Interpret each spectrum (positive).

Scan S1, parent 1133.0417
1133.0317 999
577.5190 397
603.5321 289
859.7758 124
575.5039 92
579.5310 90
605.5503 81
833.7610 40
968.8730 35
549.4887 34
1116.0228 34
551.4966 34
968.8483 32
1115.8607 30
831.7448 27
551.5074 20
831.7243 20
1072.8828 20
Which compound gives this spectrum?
Ion formula C71H138NO8+; adduct and structure open. Observed at 11.5 min.

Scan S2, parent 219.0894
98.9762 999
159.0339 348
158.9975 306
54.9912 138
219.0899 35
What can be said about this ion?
Reads as metal adduct ion. Observed at 11.5 min.

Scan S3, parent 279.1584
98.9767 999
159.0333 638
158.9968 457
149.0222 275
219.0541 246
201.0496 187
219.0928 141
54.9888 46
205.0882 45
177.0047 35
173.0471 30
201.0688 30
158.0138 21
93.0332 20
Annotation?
Reads as calcium adduct ion (CaC10H27N2O4+). Observed at 11.5 min.

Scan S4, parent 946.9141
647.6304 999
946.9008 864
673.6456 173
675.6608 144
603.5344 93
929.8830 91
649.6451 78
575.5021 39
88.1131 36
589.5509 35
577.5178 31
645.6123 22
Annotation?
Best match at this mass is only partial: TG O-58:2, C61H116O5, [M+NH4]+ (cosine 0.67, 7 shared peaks). No formula scored well. Observed at 11.7 min.

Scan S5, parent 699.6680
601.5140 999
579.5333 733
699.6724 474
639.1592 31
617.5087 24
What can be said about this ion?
Reads as inorganic or metal-containing ion. Observed at 13.1 min.

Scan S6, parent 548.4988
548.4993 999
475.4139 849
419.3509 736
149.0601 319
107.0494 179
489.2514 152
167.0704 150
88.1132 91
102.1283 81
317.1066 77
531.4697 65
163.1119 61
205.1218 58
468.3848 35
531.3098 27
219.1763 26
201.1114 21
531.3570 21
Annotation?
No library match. Ranked ion formulas (unconfirmed): C35H66NO3+, score 0.59. By mass alone: 107.0494 C7H7O+, 102.1283 C6H16N+. Observed at 13.2 min.

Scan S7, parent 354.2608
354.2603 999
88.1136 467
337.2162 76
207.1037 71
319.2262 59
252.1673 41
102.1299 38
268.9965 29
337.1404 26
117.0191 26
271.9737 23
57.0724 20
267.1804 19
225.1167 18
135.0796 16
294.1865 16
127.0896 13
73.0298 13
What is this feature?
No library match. No formula scored well. Losses from the precursor: H2O + NH3 to 319.2262. By mass alone: 117.0191 C4H5O4+. Observed at 13.8 min.

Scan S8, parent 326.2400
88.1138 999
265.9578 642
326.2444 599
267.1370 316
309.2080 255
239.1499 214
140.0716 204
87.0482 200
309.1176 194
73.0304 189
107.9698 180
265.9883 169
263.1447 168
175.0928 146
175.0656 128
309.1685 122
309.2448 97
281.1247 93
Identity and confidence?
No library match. No formula scored well. Observed at 14.3 min.

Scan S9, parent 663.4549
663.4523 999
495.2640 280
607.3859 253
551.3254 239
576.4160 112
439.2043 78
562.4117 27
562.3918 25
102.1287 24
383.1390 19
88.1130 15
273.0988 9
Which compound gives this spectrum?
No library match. No formula scored well. By mass alone: 102.1287 C6H16N+, 88.1130 C5H14N+. Observed at 14.9 min.

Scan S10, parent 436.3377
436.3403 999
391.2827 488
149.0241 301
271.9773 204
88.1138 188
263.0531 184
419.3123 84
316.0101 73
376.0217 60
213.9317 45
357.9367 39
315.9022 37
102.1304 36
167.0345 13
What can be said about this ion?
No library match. No formula scored well. Losses from the precursor: NH3 to 419.3123, C2H7N to 391.2827. Observed at 17.3 min.

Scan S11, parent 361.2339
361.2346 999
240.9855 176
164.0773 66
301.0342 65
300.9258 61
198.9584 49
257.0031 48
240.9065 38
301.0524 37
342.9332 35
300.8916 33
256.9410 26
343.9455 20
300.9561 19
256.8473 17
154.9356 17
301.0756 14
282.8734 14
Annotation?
Ion formula probably C20H34NaO4+. This ion alone may not settle the call. Observed at 17.8 min.

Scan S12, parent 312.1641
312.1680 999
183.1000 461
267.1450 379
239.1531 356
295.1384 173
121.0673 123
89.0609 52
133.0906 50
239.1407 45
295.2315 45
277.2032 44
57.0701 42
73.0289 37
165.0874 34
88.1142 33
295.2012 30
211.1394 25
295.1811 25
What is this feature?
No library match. No formula scored well. Losses from the precursor: NH3 to 295.1384, CH3NO to 267.1450. By mass alone: 73.0289 C3H5O2+, 57.0701 C4H9+. Observed at 17.9 min.

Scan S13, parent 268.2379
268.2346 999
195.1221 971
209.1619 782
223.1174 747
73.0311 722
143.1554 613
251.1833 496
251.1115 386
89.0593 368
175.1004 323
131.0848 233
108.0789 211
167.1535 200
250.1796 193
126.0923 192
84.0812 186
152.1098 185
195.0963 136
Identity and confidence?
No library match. No formula scored well. By mass alone: 167.1535 C10H19N2+, 126.0923 C7H12NO+, 84.0812 C5H10N+. Observed at 18.0 min.

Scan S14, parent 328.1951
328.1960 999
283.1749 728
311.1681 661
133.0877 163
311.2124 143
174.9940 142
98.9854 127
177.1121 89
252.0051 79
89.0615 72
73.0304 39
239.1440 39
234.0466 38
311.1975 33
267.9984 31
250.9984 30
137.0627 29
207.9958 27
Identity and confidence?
Ion formula probably C13H30NO8+. This spectrum alone may not be enough to confirm it. Observed at 18.0 min.

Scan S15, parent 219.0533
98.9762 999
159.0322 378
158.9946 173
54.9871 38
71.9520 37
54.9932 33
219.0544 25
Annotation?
Reads as metal adduct ion. Observed at 18.0 min.

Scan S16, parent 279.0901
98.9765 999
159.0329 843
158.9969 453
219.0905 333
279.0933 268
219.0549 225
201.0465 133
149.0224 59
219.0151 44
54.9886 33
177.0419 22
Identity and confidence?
Reads as metal adduct ion. Observed at 18.0 min.

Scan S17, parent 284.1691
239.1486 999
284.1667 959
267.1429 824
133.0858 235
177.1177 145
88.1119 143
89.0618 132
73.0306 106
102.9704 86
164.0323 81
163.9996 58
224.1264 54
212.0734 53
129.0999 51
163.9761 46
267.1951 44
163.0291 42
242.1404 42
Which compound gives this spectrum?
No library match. Ranked ion formulas (unconfirmed): C11H26NO7+, score 0.83. Losses from the precursor: NH3 to 267.1429, CH3NO to 239.1486. By mass alone: 88.1119 C5H14N+. Observed at 18.0 min.

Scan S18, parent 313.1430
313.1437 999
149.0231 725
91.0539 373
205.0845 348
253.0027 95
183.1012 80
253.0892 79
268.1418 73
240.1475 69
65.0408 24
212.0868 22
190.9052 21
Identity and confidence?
Ion formula probably C19H21O4+. A better scan would help confirm this. Observed at 18.0 min.
Structure candidates for C19H20O4 [M+H]+, most likely first: Benzyl butyl phthalate, CCCCOC(=O)c1ccccc1C(=O)OCc1ccccc1 (0.31) | something else (0.69)

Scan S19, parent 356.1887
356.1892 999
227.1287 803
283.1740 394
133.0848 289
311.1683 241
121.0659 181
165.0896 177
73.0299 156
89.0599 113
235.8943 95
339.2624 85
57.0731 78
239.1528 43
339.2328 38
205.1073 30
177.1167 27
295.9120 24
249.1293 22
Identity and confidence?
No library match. No formula scored well. Losses from the precursor: CH3NO to 311.1683. By mass alone: 89.0599 C4H9O2+. Observed at 18.0 min.

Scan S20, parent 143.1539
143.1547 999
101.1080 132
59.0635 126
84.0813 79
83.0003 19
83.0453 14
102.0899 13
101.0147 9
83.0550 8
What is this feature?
Ion C8H19N2+, likely [M+H]+ of C8H18N2; structure open. Likely class: Organonitrogen compounds. Observed at 18.0 min.
Structure candidates for C8H18N2 [M+H]+, most likely first: N,N'-di(propan-2-yl)ethene-1,2-diamine, CC(C)NC=CNC(C)C (0.06) | N,N'-di(propan-2-yl)ethanimidamide, CC(=NC(C)C)NC(C)C (0.06) | something else (0.88)

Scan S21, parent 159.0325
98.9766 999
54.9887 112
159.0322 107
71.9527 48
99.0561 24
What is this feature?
Reads as inorganic or metal-containing ion. Observed at 18.1 min.

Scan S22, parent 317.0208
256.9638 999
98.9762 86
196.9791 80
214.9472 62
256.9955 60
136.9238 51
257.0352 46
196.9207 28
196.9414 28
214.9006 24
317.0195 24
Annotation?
Reads as inorganic or metal-containing ion. Observed at 18.1 min.

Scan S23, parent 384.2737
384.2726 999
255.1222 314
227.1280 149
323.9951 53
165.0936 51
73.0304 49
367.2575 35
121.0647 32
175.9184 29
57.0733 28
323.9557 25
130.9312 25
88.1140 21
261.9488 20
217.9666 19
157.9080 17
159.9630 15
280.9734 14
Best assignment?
Ion formula probably C21H38NO5+. Observed at 18.1 min.

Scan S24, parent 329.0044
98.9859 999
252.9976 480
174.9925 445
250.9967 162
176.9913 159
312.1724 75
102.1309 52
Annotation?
Ion formula probably C9H19Cl3O4P+. What was isolated is the M+2 isotope of that ion. Observed at 18.1 min.

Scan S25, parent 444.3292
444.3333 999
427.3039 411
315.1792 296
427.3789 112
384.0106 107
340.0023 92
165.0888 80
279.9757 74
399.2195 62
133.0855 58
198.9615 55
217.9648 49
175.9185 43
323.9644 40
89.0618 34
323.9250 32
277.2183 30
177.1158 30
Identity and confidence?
Tentatively CC(C)(C)CC(C)(C)c1ccc(OCCOCCOCCOCCOCCO)cc1 (C24H42O6, [M+NH4]+). Likely class: Benzene and substituted derivatives. A better scan would help confirm this. Observed at 18.2 min.
Structure candidates for C24H42O6 [M+NH4]+, most likely first: CC(C)(C)CC(C)(C)c1ccc(OCCOCCOCCOCCOCCO)cc1 (0.69) | CCCCCC(C)(C)c1ccc(OCCOCCOCCOCCOCCO)cc1 (0.03) | something else (0.28)

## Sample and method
Study design: Study of how chronic exercise training and an acute exercise session affect metabolic risk factors and adipose tissue in overweight adults. Adipose tissue was sampled before and one hour after a 1 h exercise session. Pooled plasma, lipid standards and experiment pools serve as controls.
Run details: method: QTOF positive mode; run type: pooled QC
Title: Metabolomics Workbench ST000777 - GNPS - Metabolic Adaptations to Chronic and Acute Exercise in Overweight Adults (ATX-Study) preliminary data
